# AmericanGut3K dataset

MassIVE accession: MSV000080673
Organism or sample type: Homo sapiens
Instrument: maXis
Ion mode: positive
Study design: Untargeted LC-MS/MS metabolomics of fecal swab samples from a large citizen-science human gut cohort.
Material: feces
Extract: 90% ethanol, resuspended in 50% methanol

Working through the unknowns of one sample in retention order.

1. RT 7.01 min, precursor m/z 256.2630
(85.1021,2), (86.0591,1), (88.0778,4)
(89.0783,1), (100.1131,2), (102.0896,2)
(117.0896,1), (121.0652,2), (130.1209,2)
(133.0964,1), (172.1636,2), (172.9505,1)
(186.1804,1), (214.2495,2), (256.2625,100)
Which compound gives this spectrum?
Composition C16H34NO+; not identified further. A better scan would help confirm this.

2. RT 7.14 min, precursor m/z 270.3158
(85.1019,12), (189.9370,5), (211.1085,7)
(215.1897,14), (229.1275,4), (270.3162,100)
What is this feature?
Composition C18H40N+; not identified further.

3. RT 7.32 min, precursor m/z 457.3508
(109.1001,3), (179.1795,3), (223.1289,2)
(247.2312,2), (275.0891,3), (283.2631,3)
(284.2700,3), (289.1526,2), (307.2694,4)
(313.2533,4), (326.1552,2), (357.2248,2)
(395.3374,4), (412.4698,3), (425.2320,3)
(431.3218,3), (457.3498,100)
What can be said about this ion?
Ion formula probably C26H49O6+. A better scan would help confirm this.

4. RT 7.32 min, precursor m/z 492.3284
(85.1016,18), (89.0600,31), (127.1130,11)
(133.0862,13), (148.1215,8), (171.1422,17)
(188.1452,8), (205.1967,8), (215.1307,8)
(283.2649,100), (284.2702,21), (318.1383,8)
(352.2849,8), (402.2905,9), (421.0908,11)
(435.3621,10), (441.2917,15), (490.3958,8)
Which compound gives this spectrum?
Ion formula probably C28H46NO6+. A better scan would help confirm this.

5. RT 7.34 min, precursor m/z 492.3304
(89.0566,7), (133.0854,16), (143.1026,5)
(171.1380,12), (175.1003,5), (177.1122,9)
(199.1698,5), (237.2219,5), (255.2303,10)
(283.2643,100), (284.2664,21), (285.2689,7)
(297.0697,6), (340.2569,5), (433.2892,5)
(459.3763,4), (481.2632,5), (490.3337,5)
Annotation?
Ion formula probably C28H46NO6+. A better scan would help confirm this.
Annotated peaks: 171.1380 = C10H19O2+ | 199.1698 = C12H23O2+ | 237.2219 = C16H29O+ | 255.2303 = C16H31O2+ | 283.2643 = C18H35O2+

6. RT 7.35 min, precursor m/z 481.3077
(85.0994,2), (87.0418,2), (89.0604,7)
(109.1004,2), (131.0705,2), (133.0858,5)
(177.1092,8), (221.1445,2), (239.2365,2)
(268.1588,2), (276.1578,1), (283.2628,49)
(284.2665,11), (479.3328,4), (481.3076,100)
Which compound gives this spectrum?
Ion formula probably C29H46KO3+. This ion alone may not settle the call.
Annotated peaks: 283.2628 = C18H35O2+ | 481.3076 = C29H46KO3+ precursor

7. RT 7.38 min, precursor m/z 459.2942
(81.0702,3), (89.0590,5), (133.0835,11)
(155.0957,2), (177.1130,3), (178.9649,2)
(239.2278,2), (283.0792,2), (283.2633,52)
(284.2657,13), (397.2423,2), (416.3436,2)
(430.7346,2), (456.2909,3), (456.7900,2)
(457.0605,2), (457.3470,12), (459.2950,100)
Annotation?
Ion formula probably C24H43O8+. A better scan would help confirm this.
Annotated peaks: 81.0702 = C6H9+ | 89.0590 = C4H9O2+ | 283.2633 = C18H35O2+ | 459.2950 = C24H43O8+ precursor

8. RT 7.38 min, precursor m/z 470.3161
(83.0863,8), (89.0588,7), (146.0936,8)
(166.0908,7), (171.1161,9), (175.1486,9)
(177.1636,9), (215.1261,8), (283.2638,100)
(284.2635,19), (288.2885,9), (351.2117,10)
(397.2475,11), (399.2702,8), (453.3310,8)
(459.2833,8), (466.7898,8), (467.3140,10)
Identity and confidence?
Fragments with one fitting formula: 171.1161 C13H15+, 89.0588 C4H9O2+, 83.0863 C6H11+. No formula scored well. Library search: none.

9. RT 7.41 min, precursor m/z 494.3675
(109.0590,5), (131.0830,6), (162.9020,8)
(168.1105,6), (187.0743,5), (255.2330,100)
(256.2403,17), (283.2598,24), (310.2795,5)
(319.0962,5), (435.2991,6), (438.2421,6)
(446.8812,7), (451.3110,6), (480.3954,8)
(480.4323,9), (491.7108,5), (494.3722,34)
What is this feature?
Ion formula probably C29H52NO3S+. A better scan would help confirm this.

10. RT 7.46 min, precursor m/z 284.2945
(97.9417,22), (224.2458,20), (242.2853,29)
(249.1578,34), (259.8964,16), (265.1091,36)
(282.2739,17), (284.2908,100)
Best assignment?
Ion formula probably C18H38NO+.

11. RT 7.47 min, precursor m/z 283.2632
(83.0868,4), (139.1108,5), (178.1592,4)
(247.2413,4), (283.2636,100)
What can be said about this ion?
Ion C18H35O2+, likely [M+H]+ of C18H34O2; structure open.
Annotated peaks: 139.1108 = C9H15O+ | 247.2413 = C18H31+ (2 H2O lost) | 283.2636 = C18H35O2+ precursor
Chance of each structure for C18H34O2 [M+H]+: 5-tetradecyloxolan-2-one, CCCCCCCCCCCCCCC1CCC(=O)O1, p=0.38 | 6-tridecyloxan-2-one, CCCCCCCCCCCCCC1CCCC(=O)O1, p=0.07 | nonyl (E)-non-5-enoate, CCCC=CCCCC(=O)OCCCCCCCCC, p=0.07 | other, p=0.48

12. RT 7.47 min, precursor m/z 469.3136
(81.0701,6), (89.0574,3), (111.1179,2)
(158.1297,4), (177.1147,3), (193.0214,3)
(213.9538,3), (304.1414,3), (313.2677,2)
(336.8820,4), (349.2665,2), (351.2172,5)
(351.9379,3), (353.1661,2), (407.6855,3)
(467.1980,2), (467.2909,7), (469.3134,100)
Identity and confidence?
Ion formula probably C26H45O7+. A better scan would help confirm this.

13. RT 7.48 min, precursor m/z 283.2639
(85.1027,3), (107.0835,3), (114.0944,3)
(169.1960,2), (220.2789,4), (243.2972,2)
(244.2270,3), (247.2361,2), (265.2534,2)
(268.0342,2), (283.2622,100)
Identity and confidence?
Ion formula probably C18H35O2+. A better scan would help confirm this.

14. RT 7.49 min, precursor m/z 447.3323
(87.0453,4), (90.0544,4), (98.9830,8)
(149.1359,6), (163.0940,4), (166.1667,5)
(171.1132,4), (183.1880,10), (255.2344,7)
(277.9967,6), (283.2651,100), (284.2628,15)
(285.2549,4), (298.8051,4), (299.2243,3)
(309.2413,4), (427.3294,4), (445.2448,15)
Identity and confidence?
Ion formula probably C24H47O7+. A better scan would help confirm this.

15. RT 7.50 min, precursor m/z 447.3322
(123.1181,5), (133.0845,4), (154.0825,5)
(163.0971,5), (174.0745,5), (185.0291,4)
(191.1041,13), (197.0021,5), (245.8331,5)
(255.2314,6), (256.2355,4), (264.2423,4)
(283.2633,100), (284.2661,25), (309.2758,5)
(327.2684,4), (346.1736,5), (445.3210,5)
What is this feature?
Ion formula probably C24H47O7+. A better scan would help confirm this.
Annotated peaks: 163.0971 = C7H15O4+ | 255.2314 = C16H31O2+ | 283.2633 = C18H35O2+
Chance of each structure for C24H46O7 [M+H]+: 2-[2-[2-(2-hexadecanoyloxyethoxy)ethoxy]ethoxy]acetic acid, CCCCCCCCCCCCCCCC(=O)OCCOCCOCCOCC(=O)O, p=0.15 | CCCCCCC(O)CCCCCCCCCCC(=O)OC(CO)C1OCC(O)C1O, p=0.03 | CCCCCCCCCCCCCCCC(=O)OCCOCC(O)C1OCC(O)C1O, p=0.03 | other, p=0.79

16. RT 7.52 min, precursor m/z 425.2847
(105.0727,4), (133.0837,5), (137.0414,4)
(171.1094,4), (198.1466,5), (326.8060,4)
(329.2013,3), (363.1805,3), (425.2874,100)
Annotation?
Ion formula probably C22H42NaO6+. A better scan would help confirm this.

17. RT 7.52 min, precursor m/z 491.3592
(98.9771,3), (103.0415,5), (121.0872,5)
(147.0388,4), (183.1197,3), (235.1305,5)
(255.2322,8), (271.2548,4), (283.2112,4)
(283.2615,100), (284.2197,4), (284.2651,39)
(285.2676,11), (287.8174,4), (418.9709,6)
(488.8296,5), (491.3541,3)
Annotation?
[M+H]+ of C26H50O8; a weak lead is CCCCCCCCCCCCCCCC(=O)OCCOCCOCCOCCOCC(=O)O or something close to it. A better scan would help confirm this.
Annotated peaks: 255.2322 = C16H31O2+ | 283.2615 = C18H35O2+ | 491.3541 = C26H51O8+ precursor
Chance of each structure for C26H50O8 [M+H]+: CCCCCCCCCCCCCCCC(=O)OCCOCCOCCOCCOCC(=O)O, p=0.67 | other, p=0.33

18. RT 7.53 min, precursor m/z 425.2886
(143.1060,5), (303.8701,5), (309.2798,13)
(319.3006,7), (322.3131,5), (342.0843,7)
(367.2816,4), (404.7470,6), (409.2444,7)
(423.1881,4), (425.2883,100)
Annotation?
Ion formula probably C24H41O6+.

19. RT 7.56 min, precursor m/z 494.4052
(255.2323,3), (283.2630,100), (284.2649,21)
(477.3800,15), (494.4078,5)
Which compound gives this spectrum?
Composition C26H56NO7+; not identified further. Some main peaks are unassigned, so the spectrum may be mixed.

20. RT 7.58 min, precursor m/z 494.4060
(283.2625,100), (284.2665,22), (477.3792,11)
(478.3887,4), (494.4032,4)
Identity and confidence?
Composition C26H56NO7+; not identified further. Some main peaks are unassigned, so the spectrum may be mixed.

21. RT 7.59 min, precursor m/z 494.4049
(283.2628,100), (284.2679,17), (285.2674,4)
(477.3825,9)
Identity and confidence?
Composition C26H56NO7+; not identified further. Some main peaks are unassigned, so the spectrum may be mixed.

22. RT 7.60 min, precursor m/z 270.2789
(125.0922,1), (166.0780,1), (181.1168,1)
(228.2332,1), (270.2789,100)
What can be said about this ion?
Ion formula probably C17H36NO+.

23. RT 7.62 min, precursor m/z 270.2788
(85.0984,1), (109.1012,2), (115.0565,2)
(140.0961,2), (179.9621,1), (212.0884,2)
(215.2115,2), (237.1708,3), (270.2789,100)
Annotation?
Composition C17H36NO+; not identified further. A better scan would help confirm this.

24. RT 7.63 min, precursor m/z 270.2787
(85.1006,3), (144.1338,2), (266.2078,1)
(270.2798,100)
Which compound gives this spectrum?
Composition C17H36NO+; not identified further.

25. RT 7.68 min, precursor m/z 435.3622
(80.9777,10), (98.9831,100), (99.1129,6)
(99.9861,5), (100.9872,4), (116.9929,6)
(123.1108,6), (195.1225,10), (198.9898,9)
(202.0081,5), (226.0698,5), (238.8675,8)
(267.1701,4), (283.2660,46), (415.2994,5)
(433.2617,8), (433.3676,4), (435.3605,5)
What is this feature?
Ion C24H52O4P+, likely [M+H]+ of C24H51O4P; structure open. Likely class: Organic phosphoric acids and derivatives. A better scan would help confirm this.
Annotated peaks: 98.9831 = H4O4P+ | 267.1701 = C12H28O4P+ | 435.3605 = C24H52O4P+ precursor
Chance of each structure for C24H51O4P [M+H]+: Tris(2-ethylhexyl)phosphate, CCCCC(CC)COP(=O)(OCC(CC)CCCC)OCC(CC)CCCC, p=0.30 | trioctyl phosphate, CCCCCCCCOP(=O)(OCCCCCCCC)OCCCCCCCC, p=0.11 | tris(6-methylheptan-2-yl) phosphate, CC(C)CCCC(C)OP(=O)(OC(C)CCCC(C)C)OC(C)CCCC(C)C, p=0.05 | trioctan-4-yl phosphate, CCCCC(CCC)OP(=O)(OC(CCC)CCCC)OC(CCC)CCCC, p=0.03 | tris(5-methylheptyl) phosphate, CCC(C)CCCCOP(=O)(OCCCCC(C)CC)OCCCCC(C)CC, p=0.03 | other, p=0.48
